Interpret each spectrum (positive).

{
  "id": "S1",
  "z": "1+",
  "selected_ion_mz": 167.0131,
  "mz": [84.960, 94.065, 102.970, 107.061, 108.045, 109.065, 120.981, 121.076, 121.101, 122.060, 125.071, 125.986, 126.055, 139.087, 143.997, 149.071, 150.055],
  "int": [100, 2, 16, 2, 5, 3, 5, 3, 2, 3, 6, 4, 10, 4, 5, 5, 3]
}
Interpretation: Likely calcium adduct ion: CaC5H7N2O2+. Elutes at 85 s.

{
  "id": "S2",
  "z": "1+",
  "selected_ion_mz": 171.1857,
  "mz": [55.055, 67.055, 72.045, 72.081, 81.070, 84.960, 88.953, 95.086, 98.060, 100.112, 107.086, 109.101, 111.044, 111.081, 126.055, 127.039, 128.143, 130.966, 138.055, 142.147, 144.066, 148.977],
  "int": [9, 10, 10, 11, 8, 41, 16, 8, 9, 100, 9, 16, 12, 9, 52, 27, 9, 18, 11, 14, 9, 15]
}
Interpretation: Ion C10H23N2+, likely [M+H]+ of C10H22N2; structure open. Much of the strong signal is not assigned to this ion. Elutes at 105 s.

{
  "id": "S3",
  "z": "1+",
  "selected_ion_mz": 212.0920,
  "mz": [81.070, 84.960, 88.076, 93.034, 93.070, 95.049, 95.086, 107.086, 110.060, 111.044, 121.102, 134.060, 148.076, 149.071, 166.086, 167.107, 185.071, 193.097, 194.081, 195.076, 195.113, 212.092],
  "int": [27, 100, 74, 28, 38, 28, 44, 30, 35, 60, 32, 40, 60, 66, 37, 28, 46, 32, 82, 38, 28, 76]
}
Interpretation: Precursor loses H2O to 194.081, CH2O2 to 166.086, CH2O2 + H2O to 148.076. Fragments with one fitting formula: 166.086 C9H12NO2+, 111.044 C6H7O2+, 110.060 C6H8NO+, 107.086 C8H11+, 95.086 C7H11+, 95.049 C6H7O+, 93.070 C7H9+, 93.034 C6H5O+, 88.076 C4H10NO+, 81.070 C6H9+. Elutes at 106 s.

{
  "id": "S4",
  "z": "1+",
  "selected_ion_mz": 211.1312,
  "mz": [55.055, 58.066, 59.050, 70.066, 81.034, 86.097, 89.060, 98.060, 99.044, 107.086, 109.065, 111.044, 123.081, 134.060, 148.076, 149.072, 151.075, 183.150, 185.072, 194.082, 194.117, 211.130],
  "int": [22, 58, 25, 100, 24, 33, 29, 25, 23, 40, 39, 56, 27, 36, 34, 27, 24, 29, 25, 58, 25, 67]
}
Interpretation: Fragments with one fitting formula: 123.081 C8H11O+, 111.044 C6H7O2+, 109.065 C7H9O+, 107.086 C8H11+, 99.044 C5H7O2+, 89.060 C4H9O2+, 86.097 C5H12N+, 81.034 C5H5O+, 59.050 C3H7O+. Possible markers: 89.060 (polyethylene glycol unit), 86.097 (leucine or isoleucine immonium). Elutes at 87 s.

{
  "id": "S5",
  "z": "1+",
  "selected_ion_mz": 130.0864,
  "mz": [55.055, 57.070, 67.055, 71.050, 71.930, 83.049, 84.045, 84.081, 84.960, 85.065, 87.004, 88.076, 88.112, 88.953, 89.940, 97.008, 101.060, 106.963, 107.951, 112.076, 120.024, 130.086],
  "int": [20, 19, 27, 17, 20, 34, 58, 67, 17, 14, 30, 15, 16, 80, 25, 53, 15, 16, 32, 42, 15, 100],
  "annotation": ["C4H7+ loss of C2H5NO2", "C4H9+ loss of C2H3NO2", "C5H7+ loss of CH5NO2", "C4H7O+ loss of C2H5NO", "", "C5H7O+ loss of CH5NO", "C4H6NO+ loss of C2H6O", "C5H10N+ loss of CH2O2", "", "C5H9O+ loss of CH3NO", "", "C4H10NO+ loss of C2H2O", "", "", "", "", "C5H9O2+ loss of CH3N", "", "", "C6H10NO+ loss of H2O", "", "C6H12NO2+ precursor"]
}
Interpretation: Ion C6H12NO2+, likely [M+H]+ of C6H11NO2; structure open. Elutes at 104 s.

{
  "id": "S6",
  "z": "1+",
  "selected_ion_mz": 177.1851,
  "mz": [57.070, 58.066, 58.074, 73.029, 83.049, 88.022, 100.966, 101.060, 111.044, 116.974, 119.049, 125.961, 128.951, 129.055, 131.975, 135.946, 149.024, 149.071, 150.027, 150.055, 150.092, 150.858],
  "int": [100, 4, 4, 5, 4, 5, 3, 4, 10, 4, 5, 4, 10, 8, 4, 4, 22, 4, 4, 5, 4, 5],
  "annotation": ["C4H9+", "", "", "", "", "", "", "", "", "", "", "", "", "", "", "", "", "", "", "", "", ""]
}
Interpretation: Best ion formula, uncertain: C10H25O2+. Elutes at 91 s.
Structure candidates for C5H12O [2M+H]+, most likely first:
- Methyl tert-butyl ether, COC(C)(C)C, p=0.30
- something else, p=0.70

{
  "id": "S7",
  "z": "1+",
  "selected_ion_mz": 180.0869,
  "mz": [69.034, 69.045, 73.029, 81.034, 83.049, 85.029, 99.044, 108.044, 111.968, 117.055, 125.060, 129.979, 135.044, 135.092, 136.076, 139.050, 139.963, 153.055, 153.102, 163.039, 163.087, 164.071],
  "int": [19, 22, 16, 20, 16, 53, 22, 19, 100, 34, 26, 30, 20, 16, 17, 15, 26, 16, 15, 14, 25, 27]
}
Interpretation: Best ion formula, uncertain: C6H14NO5+. Much of the strong signal is not assigned to this ion. Elutes at 113 s.

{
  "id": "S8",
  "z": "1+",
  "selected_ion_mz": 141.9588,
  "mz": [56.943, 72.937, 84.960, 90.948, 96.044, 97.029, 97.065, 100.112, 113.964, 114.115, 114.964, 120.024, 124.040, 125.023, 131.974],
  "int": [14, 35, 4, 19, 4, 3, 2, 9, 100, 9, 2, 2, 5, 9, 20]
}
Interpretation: Reads as inorganic or metal-containing ion. Elutes at 99 s.

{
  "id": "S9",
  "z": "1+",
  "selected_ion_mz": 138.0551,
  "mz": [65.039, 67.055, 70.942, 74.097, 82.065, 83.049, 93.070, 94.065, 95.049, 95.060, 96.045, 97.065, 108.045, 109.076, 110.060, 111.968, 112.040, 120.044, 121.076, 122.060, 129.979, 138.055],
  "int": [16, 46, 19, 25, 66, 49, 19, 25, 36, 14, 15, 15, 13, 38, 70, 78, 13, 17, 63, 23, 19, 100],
  "annotation": ["C5H5+ loss of C2H3NO2", "C5H7+ loss of C2HNO2", "", "", "C5H8N+ loss of C2O2", "C5H7O+ loss of C2HNO", "", "C6H8N+ loss of CO2", "C6H7O+ loss of HNCO", "", "C5H6NO+ loss of C2H2O", "", "C6H6NO+ loss of CH2O", "", "C6H8NO+ loss of CO", "", "C5H6NO2+ loss of C2H2", "C7H6NO+ loss of H2O", "", "", "", "C7H8NO2+ precursor"]
}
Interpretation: Ion formula C7H8NO2+; adduct and structure open. Elutes at 93 s.

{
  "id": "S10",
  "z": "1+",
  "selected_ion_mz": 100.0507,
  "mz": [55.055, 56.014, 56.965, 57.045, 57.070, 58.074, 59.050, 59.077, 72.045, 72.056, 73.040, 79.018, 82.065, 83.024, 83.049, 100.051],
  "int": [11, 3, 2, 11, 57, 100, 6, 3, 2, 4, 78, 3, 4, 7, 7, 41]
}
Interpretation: Ion C3H6N3O+, likely [M+H]+ of C3H5N3O; structure open. Much of the strong signal is not assigned to this ion. Elutes at 90 s.

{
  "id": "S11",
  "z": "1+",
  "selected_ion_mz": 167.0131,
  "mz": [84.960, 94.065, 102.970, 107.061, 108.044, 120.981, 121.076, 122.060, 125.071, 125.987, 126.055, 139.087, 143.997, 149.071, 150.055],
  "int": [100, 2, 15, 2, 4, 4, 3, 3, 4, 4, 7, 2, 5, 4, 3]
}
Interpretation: Likely calcium adduct ion: CaC5H7N2O2+. Elutes at 106 s.

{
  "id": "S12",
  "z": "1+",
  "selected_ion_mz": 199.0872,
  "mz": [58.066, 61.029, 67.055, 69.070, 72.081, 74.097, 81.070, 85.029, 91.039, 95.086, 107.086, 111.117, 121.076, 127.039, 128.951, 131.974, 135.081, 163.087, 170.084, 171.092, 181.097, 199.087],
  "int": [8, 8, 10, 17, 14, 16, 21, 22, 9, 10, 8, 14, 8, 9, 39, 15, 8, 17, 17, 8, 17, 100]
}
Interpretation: Best ion formula, uncertain: C12H11N2O+. A better scan would help confirm this. Elutes at 94 s.

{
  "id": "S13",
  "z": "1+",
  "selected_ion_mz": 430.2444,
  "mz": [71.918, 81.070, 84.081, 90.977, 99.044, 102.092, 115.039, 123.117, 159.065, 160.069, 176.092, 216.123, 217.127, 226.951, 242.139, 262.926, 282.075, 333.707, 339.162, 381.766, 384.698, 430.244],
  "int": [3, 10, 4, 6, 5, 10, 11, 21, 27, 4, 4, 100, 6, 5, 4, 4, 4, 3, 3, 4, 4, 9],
  "annotation": ["", "C6H9+", "C5H10N+ tetrahydropyridinium (piperidine type)", "", "C5H7O2+", "C5H12NO+", "C5H7O3+ (piece *C(=O)CCC(=O)OC)", "C9H15+", "C7H11O4+ (piece *CCOC(=O)CCC(=O)OC)", "", "", "C10H18NO4+", "", "", "", "", "", "", "", "", "", "C21H36NO8+ precursor"]
}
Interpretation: [M+H]+ of C21H35NO8, probably COC(=O)CCC(=O)OCCN1C(C)(C)CC(OC(=O)CCC(=O)OC)CC1(C)C. Likely class: Carboxylic acids and derivatives. Elutes at 108 s.
Structure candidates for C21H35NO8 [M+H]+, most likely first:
- COC(=O)CCC(=O)OCCN1C(C)(C)CC(OC(=O)CCC(=O)OC)CC1(C)C, p=0.77
- something else, p=0.23

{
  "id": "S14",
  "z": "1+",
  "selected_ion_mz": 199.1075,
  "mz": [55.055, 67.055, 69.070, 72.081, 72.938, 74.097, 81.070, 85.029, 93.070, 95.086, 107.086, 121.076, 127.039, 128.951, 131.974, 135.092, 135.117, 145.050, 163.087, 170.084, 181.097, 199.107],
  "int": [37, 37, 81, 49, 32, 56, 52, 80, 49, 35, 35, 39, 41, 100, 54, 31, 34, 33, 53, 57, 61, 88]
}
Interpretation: Precursor loses H2O to 181.097, 2 H2O to 163.087, CH2O2 + H2O to 135.092. Fragments with one fitting formula: 135.117 C10H15+, 135.092 C8H11N2+, 127.039 C6H7O3+, 121.076 C7H9N2+, 95.086 C7H11+, 93.070 C7H9+, 85.029 C4H5O2+, 81.070 C6H9+, 74.097 C4H12N+, 72.081 C4H10N+, 69.070 C5H9+, 67.055 C5H7+. Elutes at 90 s.

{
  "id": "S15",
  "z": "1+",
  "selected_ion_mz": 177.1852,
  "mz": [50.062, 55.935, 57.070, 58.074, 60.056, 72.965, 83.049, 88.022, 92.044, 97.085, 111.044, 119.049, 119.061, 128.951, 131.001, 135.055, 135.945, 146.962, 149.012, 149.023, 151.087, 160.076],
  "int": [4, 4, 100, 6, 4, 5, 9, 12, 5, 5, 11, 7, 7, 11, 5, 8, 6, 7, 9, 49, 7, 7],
  "annotation": ["", "", "C4H9+", "", "", "", "", "", "", "", "", "", "", "", "", "", "", "", "", "", "", ""]
}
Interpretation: Best ion formula, uncertain: C10H25O2+. Elutes at 112 s.
Structure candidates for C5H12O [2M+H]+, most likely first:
- Methyl tert-butyl ether, COC(C)(C)C, p=0.30
- something else, p=0.70

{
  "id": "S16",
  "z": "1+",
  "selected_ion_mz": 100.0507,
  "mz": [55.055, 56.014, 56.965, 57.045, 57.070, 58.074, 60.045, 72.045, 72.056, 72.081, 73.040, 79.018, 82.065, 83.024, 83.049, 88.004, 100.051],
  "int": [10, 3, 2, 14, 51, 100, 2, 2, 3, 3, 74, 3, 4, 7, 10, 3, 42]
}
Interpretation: Ion C3H6N3O+, likely [M+H]+ of C3H5N3O; structure open. Much of the strong signal is not assigned to this ion. Elutes at 111 s.

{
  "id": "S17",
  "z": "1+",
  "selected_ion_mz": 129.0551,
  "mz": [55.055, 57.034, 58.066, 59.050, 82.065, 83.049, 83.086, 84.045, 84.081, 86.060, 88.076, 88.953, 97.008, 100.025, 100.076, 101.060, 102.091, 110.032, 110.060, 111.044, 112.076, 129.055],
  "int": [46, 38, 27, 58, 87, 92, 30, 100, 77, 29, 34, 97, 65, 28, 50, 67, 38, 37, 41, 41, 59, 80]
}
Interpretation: Precursor loses H2O to 111.044, CO to 101.060, CH2O2 to 83.049, C2H2O3 to 55.055. Fragments with one fitting formula: 111.044 C6H7O2+, 101.060 C5H9O2+, 84.045 C4H6NO+, 83.049 C5H7O+, 59.050 C3H7O+. Possible markers: 84.045 (glutamate or glutamine fragment). Elutes at 94 s.

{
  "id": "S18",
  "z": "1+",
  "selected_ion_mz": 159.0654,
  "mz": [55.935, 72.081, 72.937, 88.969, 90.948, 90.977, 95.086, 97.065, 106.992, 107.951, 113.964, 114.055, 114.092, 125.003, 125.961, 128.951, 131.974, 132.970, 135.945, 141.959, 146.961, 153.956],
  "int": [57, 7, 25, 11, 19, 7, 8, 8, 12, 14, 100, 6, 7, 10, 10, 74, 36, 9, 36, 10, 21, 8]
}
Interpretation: Best ion formula, uncertain: C7H11O4+. May be an in-source fragment. Much of the strong signal is not assigned to this ion. Elutes at 107 s.

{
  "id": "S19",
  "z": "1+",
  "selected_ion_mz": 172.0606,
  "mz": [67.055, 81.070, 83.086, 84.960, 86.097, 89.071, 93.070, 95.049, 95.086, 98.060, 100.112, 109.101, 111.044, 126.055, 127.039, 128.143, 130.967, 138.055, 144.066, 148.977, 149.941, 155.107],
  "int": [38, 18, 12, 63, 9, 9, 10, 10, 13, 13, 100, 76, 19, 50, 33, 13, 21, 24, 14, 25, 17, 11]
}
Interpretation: Ion formula C7H10NO4+; adduct and structure open. A better scan would help confirm this. Much of the strong signal is not assigned to this ion. Elutes at 91 s.

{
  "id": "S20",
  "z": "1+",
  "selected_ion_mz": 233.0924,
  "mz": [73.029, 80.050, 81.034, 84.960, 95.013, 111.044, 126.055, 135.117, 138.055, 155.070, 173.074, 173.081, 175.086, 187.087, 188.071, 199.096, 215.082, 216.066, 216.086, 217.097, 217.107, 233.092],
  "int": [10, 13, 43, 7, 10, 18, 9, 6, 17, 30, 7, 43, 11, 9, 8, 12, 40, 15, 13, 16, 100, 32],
  "annotation": ["C3H5O2+", "C5H6N+", "C5H5O+", "", "C5H3O2+", "C6H7O2+", "C6H8NO2+", "", "C7H8NO2+ loss of C5H5NO", "C8H11O3+ loss of C4H2N2", "", "", "", "C11H11N2O+ loss of CH2O2", "C11H10NO2+ loss of CH3NO", "", "C12H11N2O2+ loss of H2O", "C12H10NO3+ loss of NH3", "", "", "", "C12H13N2O3+ precursor"]
}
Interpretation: Ion formula C12H13N2O3+; adduct and structure open. Elutes at 90 s.

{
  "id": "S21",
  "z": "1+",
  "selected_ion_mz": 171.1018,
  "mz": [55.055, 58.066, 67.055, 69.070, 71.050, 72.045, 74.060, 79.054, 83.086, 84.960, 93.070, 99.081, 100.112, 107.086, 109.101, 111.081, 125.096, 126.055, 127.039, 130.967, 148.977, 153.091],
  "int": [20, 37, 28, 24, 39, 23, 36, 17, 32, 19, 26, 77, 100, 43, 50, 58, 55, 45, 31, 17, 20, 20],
  "annotation": ["C4H7+", "", "C5H7+", "C5H9+", "C4H7O+", "", "", "C6H7+ loss of C3H8O3", "C6H11+ loss of C3H4O3", "", "C7H9+ loss of C2H6O3", "C6H11O+ loss of C3H4O2", "", "C8H11+ loss of CH2O2 + H2O", "C8H13+ loss of CH2O3", "C7H11O+ loss of C2H4O2", "C8H13O+ loss of CH2O2", "", "C6H7O3+ loss of C3H8", "", "", "C9H13O2+ loss of H2O"]
}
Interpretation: Ion C9H15O3+, likely [M+H]+ of C9H14O3; structure open. Elutes at 86 s.

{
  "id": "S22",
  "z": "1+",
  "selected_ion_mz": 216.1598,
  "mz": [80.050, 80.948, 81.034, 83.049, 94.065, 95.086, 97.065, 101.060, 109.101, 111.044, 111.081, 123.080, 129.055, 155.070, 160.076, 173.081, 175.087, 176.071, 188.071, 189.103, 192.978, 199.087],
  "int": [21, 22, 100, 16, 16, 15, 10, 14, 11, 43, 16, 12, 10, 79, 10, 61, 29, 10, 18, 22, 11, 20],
  "annotation": ["", "", "C5H5O+", "C5H7O+", "", "C7H11+", "C6H9O+", "C5H9O2+", "C8H13+", "C6H7O2+", "C7H11O+", "C8H11O+ loss of C3H11NO2", "C6H9O3+ loss of C5H13N", "", "", "", "", "", "", "", "", ""]
}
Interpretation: Best ion formula, uncertain: C11H22NO3+. Elutes at 88 s.

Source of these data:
Organism or sample type: Homo sapiens
Acquired on: Q Exactive
Material: human milk
Keywords: Human milk, Breastmilk
Repository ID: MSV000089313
